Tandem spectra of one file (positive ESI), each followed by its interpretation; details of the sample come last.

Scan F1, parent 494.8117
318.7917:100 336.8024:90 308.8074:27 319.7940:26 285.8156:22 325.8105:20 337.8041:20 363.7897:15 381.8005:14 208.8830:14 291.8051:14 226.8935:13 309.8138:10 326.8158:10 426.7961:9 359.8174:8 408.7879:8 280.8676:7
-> Reads as inorganic or metal-containing ion. Observed at 645 s.

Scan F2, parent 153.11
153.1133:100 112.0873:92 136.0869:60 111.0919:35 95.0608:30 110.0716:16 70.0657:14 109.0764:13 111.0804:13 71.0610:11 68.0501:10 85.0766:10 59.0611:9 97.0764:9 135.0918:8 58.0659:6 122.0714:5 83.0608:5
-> Fragments with one fitting formula: 85.0766 C4H9N2+, 71.0610 C3H7N2+, 70.0657 C4H8N+. Often a marker: 70.0657 (proline immonium); isomers are possible. Observed at 627 s.

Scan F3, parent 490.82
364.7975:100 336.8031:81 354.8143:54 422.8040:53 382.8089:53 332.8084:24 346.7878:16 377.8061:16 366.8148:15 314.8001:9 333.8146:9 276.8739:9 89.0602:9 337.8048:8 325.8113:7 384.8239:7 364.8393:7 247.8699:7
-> Reads as inorganic or metal-containing ion. Observed at 639 s.

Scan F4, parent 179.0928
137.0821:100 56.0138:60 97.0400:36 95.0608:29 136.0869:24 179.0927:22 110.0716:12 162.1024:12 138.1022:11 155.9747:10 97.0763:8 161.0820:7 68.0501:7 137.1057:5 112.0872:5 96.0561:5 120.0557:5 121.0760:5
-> Fragments with one fitting formula: 161.0820 C8H9N4+, 137.0821 C6H9N4+, 136.0869 C7H10N3+, 112.0872 C5H10N3+, 110.0716 C5H8N3+, 97.0763 C5H9N2+, 97.0400 C4H5N2O+, 96.0561 C4H6N3+, 95.0608 C5H7N2+, 68.0501 C4H6N+. Observed at 641 s.

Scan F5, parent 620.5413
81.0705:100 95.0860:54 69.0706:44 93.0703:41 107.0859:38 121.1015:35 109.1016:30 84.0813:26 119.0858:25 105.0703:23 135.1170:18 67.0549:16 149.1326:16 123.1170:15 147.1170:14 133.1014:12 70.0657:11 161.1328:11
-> Fragments with one fitting formula: 161.1328 C12H17+, 149.1326 C11H17+, 147.1170 C11H15+, 135.1170 C10H15+, 123.1170 C9H15+, 119.0858 C9H11+, 109.1016 C8H13+, 107.0859 C8H11+, 105.0703 C8H9+, 95.0860 C7H11+, 93.0703 C7H9+, 84.0813 C5H10N+, 81.0705 C6H9+, 70.0657 C4H8N+. Often a marker: 84.0813 (lysine or pipecolate immonium); isomers are possible. Observed at 635 s.

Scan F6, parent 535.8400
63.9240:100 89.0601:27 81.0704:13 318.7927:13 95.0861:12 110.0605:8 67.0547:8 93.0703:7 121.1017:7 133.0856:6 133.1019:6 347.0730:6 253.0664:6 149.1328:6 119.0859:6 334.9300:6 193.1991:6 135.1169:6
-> Reads as inorganic or metal-containing ion. A better scan would help confirm this. Observed at 639 s.

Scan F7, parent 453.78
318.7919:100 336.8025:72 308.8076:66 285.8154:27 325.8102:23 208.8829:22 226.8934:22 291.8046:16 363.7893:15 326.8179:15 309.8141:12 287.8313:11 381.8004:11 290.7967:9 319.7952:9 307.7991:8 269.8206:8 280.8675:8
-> Reads as inorganic or metal-containing ion. Observed at 643 s.

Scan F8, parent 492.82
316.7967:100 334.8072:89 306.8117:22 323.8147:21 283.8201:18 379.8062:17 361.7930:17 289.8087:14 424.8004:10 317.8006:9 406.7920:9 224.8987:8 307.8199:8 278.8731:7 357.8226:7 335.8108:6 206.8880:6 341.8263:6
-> Reads as inorganic or metal-containing ion. Observed at 640 s.

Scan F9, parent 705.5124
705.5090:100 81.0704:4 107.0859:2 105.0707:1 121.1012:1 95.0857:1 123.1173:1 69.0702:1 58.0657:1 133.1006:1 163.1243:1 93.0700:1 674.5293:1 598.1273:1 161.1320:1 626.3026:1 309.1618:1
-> Fragments with one fitting formula: 123.1173 C9H15+, 107.0859 C8H11+, 95.0857 C7H11+, 93.0700 C7H9+, 81.0704 C6H9+, 69.0702 C5H9+, 58.0657 C3H8N+. Observed at 641 s.

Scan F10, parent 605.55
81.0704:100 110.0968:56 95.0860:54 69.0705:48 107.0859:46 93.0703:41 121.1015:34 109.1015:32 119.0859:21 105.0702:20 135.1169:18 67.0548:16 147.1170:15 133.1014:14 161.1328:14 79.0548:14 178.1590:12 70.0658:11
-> Fragments with one fitting formula: 161.1328 C12H17+, 147.1170 C11H15+, 135.1169 C10H15+, 119.0859 C9H11+, 110.0968 C7H12N+, 109.1015 C8H13+, 107.0859 C8H11+, 105.0702 C8H9+, 95.0860 C7H11+, 93.0703 C7H9+, 81.0704 C6H9+, 79.0548 C6H7+, 67.0548 C5H7+. Observed at 636 s.

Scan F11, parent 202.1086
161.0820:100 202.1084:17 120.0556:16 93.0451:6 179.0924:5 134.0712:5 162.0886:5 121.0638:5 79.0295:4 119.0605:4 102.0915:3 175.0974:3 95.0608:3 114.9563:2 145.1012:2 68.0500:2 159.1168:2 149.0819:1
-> Fragments with one fitting formula: 161.0820 C8H9N4+, 120.0556 C6H6N3+, 93.0451 C5H5N2+. Observed at 629 s.

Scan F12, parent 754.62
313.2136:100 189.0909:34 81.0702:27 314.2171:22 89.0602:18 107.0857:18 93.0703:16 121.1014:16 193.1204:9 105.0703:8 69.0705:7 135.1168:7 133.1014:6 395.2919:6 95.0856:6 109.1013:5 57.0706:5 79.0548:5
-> Fragments with one fitting formula: 135.1168 C10H15+, 109.1013 C8H13+, 107.0857 C8H11+, 105.0703 C8H9+, 95.0856 C7H11+, 93.0703 C7H9+, 89.0602 C4H9O2+, 81.0702 C6H9+, 79.0548 C6H7+, 69.0705 C5H9+. Often a marker: 89.0602 (polyethylene glycol unit); isomers are possible. Observed at 648 s.

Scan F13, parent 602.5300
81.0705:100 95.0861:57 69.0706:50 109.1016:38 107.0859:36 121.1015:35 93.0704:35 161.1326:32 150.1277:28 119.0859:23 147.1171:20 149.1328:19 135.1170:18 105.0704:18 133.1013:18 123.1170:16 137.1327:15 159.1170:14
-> Fragments with one fitting formula: 161.1326 C12H17+, 159.1170 C12H15+, 150.1277 C10H16N+, 149.1328 C11H17+, 147.1171 C11H15+, 137.1327 C10H17+, 135.1170 C10H15+, 123.1170 C9H15+, 119.0859 C9H11+, 109.1016 C8H13+, 107.0859 C8H11+, 105.0704 C8H9+, 95.0861 C7H11+, 93.0704 C7H9+, 81.0705 C6H9+. Observed at 636 s.

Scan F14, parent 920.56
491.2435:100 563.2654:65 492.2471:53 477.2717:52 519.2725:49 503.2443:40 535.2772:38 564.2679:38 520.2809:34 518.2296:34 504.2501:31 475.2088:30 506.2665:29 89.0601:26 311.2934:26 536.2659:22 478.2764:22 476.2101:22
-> Likely formula C55H74N4O8 ([M+H]+, ion C55H75N4O8+). The selected precursor is its M+1 isotope peak. Observed at 626 s.

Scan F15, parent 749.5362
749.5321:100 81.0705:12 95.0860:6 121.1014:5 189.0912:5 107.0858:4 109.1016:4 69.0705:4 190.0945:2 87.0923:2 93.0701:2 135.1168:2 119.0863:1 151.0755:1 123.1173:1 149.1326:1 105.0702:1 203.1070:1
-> Fragments with one fitting formula: 149.1326 C11H17+, 135.1168 C10H15+, 123.1173 C9H15+, 109.1016 C8H13+, 107.0858 C8H11+, 105.0702 C8H9+, 95.0860 C7H11+, 93.0701 C7H9+, 87.0923 C4H11N2+, 81.0705 C6H9+. Observed at 643 s.

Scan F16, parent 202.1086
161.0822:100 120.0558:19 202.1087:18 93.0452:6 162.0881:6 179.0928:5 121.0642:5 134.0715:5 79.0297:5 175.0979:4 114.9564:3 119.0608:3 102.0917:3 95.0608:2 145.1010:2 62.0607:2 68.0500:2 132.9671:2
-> Fragments with one fitting formula: 161.0822 C8H9N4+, 134.0715 C7H8N3+, 120.0558 C6H6N3+, 93.0452 C5H5N2+, 79.0297 C4H3N2+. Observed at 651 s.

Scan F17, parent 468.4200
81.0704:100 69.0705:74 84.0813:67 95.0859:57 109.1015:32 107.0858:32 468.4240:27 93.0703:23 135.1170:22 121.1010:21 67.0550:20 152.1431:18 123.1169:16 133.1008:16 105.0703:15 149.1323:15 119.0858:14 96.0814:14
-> Fragments with one fitting formula: 149.1323 C11H17+, 135.1170 C10H15+, 123.1169 C9H15+, 119.0858 C9H11+, 109.1015 C8H13+, 107.0858 C8H11+, 105.0703 C8H9+, 96.0814 C6H10N+, 95.0859 C7H11+, 93.0703 C7H9+, 84.0813 C5H10N+, 81.0704 C6H9+. Often a marker: 84.0813 (lysine or pipecolate immonium); isomers are possible. Observed at 631 s.

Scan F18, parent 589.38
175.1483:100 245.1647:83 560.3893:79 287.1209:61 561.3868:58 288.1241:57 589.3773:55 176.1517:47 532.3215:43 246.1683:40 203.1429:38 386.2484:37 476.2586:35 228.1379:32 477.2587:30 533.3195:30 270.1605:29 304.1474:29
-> Unassigned. Observed at 649 s.

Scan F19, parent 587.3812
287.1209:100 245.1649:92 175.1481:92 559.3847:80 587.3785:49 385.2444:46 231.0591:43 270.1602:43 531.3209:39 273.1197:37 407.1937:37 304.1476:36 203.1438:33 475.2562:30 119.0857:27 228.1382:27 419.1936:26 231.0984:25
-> Fragments with one fitting formula: 119.0857 C9H11+. Observed at 647 s.

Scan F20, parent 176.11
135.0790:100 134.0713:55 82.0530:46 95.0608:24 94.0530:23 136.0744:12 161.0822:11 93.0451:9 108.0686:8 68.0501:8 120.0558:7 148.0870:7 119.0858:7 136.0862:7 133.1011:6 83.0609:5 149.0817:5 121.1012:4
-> Not annotated. Observed at 637 s.

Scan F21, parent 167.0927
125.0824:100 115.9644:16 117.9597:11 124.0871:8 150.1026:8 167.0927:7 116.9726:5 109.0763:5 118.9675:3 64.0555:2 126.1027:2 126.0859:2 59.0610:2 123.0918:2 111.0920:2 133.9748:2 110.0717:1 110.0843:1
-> Fragments with one fitting formula: 125.0824 C5H9N4+, 124.0871 C6H10N3+. Observed at 640 s.

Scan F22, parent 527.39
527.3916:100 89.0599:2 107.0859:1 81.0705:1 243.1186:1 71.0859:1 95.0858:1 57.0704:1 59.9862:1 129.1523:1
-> Fragments with one fitting formula: 107.0859 C8H11+, 95.0858 C7H11+, 89.0599 C4H9O2+, 81.0705 C6H9+, 71.0859 C5H11+, 57.0704 C4H9+. Often a marker: 89.0599 (polyethylene glycol unit); isomers are possible. Observed at 640 s.

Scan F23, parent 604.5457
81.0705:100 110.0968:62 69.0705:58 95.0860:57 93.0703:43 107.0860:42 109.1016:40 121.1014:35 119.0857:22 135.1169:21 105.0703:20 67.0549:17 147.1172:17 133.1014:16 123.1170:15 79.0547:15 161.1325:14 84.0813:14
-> Fragments with one fitting formula: 161.1325 C12H17+, 147.1172 C11H15+, 135.1169 C10H15+, 123.1170 C9H15+, 119.0857 C9H11+, 110.0968 C7H12N+, 109.1016 C8H13+, 107.0860 C8H11+, 105.0703 C8H9+, 95.0860 C7H11+, 93.0703 C7H9+, 84.0813 C5H10N+, 81.0705 C6H9+, 79.0547 C6H7+. Observed at 638 s.

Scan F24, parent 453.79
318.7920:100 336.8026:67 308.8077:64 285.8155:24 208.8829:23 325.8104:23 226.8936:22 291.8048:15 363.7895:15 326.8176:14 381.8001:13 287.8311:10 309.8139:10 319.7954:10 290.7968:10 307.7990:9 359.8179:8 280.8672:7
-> Reads as inorganic or metal-containing ion. Observed at 632 s.

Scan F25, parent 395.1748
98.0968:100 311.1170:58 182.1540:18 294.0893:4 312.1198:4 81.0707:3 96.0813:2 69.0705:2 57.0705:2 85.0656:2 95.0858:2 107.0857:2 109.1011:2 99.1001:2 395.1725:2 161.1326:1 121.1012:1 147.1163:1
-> Fragments with one fitting formula: 98.0968 C6H12N+. Observed at 642 s.

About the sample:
Organism: Euphorbiaceae
MS platform: Q-Exactive Plus
Preparation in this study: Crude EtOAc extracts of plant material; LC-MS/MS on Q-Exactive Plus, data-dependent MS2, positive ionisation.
Setting: New Caledonia
Material: plant crude extract
Method: Q-Exactive Plus, ddMS2, positive mode
Extract: ethyl acetate
Data set: New Caledonian Euphorbiaceae part2
